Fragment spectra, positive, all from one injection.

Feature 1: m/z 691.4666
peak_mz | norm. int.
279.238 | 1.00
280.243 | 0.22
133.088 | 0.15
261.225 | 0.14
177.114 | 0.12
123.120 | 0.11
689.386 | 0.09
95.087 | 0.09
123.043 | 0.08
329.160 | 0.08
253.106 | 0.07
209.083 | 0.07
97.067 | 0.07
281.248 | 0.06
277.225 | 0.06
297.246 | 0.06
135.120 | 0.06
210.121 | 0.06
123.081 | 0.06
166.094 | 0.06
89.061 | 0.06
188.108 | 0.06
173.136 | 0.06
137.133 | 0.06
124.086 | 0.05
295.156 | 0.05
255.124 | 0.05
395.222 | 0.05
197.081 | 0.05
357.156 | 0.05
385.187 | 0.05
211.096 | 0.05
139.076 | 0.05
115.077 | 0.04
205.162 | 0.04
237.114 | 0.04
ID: Small ions: 137.133 C10H17+, 89.061 C4H9O2+. Formula: undetermined. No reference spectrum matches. It comes off at 6.9 min.

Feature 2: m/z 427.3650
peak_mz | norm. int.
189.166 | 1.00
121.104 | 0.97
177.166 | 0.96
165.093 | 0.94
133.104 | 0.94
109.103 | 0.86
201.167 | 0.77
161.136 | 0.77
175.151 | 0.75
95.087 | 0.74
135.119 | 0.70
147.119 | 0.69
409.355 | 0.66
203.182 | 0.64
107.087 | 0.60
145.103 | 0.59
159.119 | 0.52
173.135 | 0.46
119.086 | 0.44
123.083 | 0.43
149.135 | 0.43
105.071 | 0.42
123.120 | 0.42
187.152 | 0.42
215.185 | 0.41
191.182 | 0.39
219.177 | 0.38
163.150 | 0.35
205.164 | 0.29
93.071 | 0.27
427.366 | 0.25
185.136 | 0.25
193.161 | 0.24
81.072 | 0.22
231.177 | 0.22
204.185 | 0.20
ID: Precursor loses H2O to 409.355. Small ions: 95.087 C7H11+. Formula: undetermined. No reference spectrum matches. It comes off at 7.1 min.

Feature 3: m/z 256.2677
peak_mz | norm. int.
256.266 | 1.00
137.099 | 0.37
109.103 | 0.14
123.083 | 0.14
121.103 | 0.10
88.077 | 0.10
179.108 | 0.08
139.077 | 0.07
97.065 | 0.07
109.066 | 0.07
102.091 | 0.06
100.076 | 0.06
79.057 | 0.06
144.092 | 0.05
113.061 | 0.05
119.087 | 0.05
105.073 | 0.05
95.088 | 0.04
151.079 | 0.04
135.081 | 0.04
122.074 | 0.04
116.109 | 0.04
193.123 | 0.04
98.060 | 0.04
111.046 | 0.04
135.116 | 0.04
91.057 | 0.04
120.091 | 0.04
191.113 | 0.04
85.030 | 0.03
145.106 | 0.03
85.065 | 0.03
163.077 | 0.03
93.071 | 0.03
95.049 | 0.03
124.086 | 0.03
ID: Formula: undetermined. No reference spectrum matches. It comes off at 7.6 min.

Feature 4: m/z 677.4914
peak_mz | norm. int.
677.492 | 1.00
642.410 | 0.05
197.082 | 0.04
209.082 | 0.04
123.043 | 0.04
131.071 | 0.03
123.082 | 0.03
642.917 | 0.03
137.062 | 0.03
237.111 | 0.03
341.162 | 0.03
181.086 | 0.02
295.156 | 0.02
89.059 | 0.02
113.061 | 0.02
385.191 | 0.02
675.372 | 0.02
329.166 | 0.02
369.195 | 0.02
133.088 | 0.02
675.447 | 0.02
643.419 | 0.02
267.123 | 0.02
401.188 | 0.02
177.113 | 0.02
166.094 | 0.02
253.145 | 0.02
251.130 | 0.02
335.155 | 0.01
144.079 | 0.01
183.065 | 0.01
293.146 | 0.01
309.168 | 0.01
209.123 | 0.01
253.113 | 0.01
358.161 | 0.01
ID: Small ions: 113.061 C6H9O2+, 89.059 C4H9O2+. Formula: undetermined. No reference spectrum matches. It comes off at 7.3 min.

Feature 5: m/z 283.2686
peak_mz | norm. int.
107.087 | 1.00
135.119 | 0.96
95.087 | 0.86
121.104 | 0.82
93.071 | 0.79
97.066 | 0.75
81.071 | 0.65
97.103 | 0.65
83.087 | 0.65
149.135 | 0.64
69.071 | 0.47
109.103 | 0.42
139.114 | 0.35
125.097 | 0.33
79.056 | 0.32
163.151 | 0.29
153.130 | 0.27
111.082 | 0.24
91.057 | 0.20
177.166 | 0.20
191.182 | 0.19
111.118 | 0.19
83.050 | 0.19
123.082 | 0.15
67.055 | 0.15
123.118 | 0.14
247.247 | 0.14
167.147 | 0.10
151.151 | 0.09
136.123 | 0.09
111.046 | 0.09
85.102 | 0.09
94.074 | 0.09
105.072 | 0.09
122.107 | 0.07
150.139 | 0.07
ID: Precursor loses 2 H2O to 247.247. Small ions: 83.087 C6H11+, 83.050 C5H7O+, 81.071 C6H9+, 69.071 C5H9+, 67.055 C5H7+. Formula: undetermined. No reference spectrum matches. It comes off at 7.0 min.

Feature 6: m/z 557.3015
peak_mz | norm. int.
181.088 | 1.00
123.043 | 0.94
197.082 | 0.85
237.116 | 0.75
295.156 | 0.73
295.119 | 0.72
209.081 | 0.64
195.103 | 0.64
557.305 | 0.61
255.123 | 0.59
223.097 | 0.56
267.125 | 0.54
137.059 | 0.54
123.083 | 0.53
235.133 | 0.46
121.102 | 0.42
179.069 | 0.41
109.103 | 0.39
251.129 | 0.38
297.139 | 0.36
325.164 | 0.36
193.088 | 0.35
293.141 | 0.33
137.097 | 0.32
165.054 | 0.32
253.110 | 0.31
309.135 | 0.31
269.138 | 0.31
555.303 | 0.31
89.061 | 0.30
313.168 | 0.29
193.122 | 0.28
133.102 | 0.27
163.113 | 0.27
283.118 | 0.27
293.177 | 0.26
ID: Small ions: 121.102 C9H13+, 89.061 C4H9O2+. Formula: undetermined. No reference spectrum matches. It comes off at 7.7 min.

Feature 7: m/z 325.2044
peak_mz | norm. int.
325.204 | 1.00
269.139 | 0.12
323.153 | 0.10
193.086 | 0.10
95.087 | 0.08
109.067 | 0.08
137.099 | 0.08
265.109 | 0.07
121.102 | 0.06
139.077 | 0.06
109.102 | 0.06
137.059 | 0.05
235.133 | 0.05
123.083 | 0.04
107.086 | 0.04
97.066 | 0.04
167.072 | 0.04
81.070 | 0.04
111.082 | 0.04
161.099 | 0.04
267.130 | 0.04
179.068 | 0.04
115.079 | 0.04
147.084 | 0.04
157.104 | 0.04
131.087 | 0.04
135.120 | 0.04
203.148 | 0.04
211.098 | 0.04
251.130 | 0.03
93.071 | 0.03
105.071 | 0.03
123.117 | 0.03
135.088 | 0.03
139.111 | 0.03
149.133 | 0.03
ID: Precursor loses C4H8 to 269.139. Small ions: 149.133 C11H17+, 123.117 C9H15+, 121.102 C9H13+, 109.102 C8H13+, 107.086 C8H11+, 81.070 C6H9+. Formula: undetermined. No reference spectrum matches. It comes off at 7.2 min.

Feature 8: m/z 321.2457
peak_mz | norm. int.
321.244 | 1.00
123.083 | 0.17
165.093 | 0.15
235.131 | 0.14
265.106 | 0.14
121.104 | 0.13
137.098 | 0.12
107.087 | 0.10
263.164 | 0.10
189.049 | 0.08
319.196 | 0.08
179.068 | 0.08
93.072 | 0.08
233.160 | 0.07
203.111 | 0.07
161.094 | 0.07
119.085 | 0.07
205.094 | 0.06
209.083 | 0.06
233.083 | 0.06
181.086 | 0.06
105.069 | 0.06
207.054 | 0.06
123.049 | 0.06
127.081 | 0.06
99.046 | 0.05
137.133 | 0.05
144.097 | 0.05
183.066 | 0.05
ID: Ion formula probably C20H33O3+. A better scan would help confirm this. It comes off at 7.2 min.

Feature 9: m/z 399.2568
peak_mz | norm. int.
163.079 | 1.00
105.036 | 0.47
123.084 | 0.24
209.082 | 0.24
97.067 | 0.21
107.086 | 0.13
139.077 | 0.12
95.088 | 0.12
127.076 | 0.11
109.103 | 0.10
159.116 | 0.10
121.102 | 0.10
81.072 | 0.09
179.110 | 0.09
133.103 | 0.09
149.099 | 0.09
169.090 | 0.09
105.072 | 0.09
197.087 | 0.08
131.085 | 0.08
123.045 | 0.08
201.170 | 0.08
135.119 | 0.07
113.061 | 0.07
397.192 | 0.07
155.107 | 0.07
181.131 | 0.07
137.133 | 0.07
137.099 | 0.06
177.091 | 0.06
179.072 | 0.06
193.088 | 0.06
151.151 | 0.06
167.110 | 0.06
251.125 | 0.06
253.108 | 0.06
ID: Ion formula probably C19H35N4O5+. This spectrum alone may not be enough to confirm it. Much of the strong signal is not assigned to this ion. It comes off at 6.7 min.

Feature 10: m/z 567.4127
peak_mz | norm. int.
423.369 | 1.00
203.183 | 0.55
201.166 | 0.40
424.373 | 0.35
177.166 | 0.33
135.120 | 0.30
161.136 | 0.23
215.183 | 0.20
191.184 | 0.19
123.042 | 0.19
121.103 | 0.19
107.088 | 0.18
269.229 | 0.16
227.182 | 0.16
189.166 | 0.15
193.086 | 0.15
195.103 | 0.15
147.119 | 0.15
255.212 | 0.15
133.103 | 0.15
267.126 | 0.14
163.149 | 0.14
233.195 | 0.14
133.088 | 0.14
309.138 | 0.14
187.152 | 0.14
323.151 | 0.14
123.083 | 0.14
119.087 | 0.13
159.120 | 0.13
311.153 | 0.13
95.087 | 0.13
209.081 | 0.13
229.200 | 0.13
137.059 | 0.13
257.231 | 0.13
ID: Small ions: 163.149 C12H19+, 95.087 C7H11+. Formula: undetermined. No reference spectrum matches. It comes off at 7.6 min.

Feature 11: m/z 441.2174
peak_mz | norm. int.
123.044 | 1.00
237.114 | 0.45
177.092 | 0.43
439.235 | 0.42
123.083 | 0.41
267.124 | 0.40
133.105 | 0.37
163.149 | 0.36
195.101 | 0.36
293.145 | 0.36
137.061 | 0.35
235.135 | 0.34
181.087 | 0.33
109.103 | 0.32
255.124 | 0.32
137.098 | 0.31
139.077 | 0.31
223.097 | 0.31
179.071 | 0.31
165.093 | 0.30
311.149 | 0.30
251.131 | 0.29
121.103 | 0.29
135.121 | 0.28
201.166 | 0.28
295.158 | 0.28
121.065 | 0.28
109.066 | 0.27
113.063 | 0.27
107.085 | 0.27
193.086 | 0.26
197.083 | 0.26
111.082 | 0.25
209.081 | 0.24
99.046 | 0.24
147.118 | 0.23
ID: Precursor loses C6H10O4 to 295.158. Small ions: 163.149 C12H19+, 109.066 C7H9O+, 107.085 C8H11+. Formula: undetermined. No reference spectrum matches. It comes off at 7.4 min.

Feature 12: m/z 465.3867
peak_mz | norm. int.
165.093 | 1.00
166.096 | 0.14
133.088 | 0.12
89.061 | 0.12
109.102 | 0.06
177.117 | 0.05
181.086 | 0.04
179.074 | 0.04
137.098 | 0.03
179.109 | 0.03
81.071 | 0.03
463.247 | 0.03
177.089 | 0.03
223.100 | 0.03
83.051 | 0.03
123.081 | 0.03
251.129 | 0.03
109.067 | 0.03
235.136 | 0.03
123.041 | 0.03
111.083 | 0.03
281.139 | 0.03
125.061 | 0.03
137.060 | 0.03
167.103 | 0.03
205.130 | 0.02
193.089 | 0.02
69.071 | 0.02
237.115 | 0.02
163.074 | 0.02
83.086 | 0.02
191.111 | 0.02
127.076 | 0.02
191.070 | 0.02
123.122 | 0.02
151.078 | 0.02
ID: Small ions: 109.102 C8H13+, 89.061 C4H9O2+. Formula: undetermined. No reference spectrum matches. It comes off at 7.2 min.

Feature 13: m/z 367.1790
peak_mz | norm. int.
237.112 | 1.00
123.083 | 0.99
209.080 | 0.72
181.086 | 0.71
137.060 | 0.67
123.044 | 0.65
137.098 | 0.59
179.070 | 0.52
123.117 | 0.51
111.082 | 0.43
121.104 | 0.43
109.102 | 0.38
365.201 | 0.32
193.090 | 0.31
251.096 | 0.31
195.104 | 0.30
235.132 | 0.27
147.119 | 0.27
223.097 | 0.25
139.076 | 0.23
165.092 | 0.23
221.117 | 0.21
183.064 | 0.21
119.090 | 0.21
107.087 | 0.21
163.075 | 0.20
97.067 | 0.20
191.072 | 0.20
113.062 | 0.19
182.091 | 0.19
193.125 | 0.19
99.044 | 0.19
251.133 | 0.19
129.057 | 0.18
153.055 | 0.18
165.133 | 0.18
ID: Ion formula probably C19H27O7+. A better scan would help confirm this. It comes off at 7.4 min.
Peaks: 237.112 C13H17O4+; 235.132 C14H19O3+; 223.097 C12H15O4+; 221.117 C13H17O3+; 209.080 C11H13O4+; 183.064 C9H11O4+; 181.086 C10H13O3+; 179.070 C10H11O3+; 163.075 C10H11O2+; 153.055 C8H9O3+; 139.076 C8H11O2+; 137.060 C8H9O2+; 123.117 C9H15+; 123.044 C7H7O2+; 109.102 C8H13+; 107.087 C8H11+; 99.044 C5H7O2+
Candidates for C19H28O8 [M+H-H2O]+, with the chance of each: Artesunate, CC1CCC2C(C)C(OC(=O)CCC(=O)O)OC3OC4(C)CCC1C32OO4 0.30; other 0.70

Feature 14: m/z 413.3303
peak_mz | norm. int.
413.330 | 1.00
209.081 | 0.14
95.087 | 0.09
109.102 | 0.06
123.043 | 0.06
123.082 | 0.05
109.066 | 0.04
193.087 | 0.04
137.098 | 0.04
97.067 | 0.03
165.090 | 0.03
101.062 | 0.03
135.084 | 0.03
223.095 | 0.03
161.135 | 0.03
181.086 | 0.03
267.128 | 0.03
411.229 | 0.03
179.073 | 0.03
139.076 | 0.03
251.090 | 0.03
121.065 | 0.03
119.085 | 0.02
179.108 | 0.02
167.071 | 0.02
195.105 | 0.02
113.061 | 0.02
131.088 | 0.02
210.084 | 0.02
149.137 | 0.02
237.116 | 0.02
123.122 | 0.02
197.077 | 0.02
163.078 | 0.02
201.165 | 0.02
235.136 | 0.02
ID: Small ions: 149.137 C5H17N4O+, 109.102 C8H13+. Formula: undetermined. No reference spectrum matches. It comes off at 7.5 min.

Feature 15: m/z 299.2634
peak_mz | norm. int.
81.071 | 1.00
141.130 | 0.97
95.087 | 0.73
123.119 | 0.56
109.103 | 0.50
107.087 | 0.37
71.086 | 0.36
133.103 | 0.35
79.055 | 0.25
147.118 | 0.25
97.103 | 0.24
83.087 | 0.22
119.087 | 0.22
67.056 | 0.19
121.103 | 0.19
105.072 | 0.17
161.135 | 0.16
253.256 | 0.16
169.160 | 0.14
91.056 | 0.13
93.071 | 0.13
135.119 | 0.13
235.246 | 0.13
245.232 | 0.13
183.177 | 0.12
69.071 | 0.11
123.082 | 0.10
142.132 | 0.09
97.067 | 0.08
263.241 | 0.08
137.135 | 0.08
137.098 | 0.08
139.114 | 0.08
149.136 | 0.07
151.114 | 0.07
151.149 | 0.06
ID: Precursor loses CH2O2 to 253.256, 3 H2O to 245.232, CH2O2 + H2O to 235.246. Small ions: 93.071 C7H9+, 83.087 C6H11+, 81.071 C6H9+, 79.055 C6H7+, 71.086 C5H11+, 69.071 C5H9+. Formula: undetermined. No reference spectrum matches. It comes off at 7.2 min.

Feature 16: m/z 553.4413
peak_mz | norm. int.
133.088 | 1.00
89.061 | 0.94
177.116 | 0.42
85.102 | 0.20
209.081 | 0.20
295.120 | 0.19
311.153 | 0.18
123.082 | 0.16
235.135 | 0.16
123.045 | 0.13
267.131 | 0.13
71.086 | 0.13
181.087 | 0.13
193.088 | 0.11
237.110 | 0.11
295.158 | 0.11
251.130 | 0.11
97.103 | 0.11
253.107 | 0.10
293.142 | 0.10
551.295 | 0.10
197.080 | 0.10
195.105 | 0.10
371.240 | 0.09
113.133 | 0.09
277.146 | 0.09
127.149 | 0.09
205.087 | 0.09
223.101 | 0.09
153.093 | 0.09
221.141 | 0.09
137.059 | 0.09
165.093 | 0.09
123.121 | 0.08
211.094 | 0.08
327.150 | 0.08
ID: Small ions: 127.149 C9H19+, 113.133 C8H17+, 85.102 C6H13+, 71.086 C5H11+. Formula: undetermined. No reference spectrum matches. It comes off at 7.1 min.

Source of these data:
Sample origin: Homo sapiens
MS platform: maXis
Extract: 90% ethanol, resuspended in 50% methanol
Material: feces (swab extract)
Method: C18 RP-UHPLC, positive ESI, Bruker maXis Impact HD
Study: feeding study
Repository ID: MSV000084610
